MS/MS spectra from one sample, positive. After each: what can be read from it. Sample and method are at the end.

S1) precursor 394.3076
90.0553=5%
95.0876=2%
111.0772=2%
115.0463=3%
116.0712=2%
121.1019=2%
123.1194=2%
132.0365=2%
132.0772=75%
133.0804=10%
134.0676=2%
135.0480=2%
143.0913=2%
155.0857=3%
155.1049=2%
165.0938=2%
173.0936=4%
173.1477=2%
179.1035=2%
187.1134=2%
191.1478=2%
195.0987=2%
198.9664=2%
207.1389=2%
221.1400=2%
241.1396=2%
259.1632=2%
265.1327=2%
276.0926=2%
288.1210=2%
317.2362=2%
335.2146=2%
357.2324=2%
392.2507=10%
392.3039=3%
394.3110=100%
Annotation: Ion formula probably C22H40N3O3+. Estimated probability 0.62. Eluted at 7.2 min.
Annotated peaks: 90.0553: C3H8NO2+; 132.0772: C4H10N3O2+; 173.0936: C7H13N2O3+

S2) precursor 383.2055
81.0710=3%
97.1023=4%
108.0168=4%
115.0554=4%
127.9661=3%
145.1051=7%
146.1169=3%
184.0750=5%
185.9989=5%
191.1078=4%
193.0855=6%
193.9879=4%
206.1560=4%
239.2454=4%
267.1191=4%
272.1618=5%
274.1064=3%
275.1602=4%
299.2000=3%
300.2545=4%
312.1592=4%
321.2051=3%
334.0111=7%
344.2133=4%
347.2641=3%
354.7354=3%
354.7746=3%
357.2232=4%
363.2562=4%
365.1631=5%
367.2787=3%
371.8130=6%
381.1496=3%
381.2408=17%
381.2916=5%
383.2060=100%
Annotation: By mass alone: 115.0554 C9H7+, 97.1023 C7H13+, 81.0710 C6H9+. Eluted at 8.0 min.

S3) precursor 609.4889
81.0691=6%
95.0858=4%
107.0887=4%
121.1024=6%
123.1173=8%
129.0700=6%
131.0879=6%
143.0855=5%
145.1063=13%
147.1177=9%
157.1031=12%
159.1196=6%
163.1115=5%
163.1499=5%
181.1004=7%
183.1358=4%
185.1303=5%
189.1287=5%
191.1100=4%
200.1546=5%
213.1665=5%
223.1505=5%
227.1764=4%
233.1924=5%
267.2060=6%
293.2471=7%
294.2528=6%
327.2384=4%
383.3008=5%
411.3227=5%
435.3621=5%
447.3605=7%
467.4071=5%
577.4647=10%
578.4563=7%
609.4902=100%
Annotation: Ion formula probably C40H65O4+. Eluted at 8.8 min.

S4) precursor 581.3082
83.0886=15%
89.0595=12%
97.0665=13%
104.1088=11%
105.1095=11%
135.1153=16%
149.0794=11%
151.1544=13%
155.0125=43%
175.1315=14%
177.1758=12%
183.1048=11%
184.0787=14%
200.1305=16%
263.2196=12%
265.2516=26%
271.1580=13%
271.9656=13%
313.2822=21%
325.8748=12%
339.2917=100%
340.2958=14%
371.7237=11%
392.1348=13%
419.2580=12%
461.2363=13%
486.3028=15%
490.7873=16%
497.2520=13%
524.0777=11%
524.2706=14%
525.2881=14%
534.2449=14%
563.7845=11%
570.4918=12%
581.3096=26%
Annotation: Mass differences fit C6H10O5 to 419.2580. By mass alone: 104.1088 C5H14NO+, 97.0665 C6H9O+, 89.0595 C4H9O2+. Eluted at 7.5 min.

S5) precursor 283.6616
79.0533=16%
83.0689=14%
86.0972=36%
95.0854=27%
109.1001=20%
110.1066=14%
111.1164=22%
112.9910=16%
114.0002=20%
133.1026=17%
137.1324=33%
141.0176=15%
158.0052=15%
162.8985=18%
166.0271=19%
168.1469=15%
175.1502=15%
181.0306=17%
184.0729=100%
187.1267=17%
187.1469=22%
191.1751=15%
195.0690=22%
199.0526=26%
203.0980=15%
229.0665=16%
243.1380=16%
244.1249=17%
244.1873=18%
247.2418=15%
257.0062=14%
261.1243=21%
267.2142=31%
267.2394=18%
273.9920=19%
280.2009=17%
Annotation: Unknown. Eluted at 7.8 min.

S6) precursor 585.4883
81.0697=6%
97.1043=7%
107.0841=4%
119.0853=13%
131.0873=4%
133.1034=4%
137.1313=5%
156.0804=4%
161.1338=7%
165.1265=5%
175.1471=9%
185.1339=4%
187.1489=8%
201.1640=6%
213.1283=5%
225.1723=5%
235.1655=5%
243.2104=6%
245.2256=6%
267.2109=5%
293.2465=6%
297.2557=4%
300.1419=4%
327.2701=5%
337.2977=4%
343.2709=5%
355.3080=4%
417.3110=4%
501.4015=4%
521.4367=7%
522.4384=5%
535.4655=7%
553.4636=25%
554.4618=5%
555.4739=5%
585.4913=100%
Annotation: Ion formula probably C38H65O4+. Eluted at 8.7 min.

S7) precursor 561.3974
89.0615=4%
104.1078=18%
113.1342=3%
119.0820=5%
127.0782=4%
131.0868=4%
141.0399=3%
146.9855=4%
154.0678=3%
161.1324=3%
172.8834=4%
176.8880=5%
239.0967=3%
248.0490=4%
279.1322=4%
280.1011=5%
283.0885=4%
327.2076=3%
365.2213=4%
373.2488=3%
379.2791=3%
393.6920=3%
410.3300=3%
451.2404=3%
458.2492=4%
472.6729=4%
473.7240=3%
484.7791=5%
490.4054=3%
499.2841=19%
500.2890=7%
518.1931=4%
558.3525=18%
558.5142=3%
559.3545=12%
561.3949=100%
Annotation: By mass alone: 131.0868 C10H11+, 113.1342 C8H17+, 104.1078 C5H14NO+. Eluted at 8.0 min.

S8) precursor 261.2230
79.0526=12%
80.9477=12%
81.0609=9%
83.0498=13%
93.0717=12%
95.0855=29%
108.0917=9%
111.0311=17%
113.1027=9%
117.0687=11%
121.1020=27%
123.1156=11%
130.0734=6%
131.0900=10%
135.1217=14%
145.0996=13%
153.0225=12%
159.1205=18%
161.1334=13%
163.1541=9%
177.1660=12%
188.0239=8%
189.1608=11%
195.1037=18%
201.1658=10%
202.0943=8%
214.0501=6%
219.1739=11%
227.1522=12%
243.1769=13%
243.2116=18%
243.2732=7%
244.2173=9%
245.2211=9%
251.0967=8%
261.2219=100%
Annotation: Ion formula probably C18H29O+. Eluted at 8.7 min.

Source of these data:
Sample origin: Homo sapiens
Acquired on: maXis 4G
Study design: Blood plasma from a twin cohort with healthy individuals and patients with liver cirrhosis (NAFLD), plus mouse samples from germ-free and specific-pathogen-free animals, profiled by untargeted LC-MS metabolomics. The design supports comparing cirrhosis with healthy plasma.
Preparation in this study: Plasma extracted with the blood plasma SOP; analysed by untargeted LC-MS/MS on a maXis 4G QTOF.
Sample: material: blood plasma; clinical group: healthy
Data set: Nobel twin study blood plasma
Accession: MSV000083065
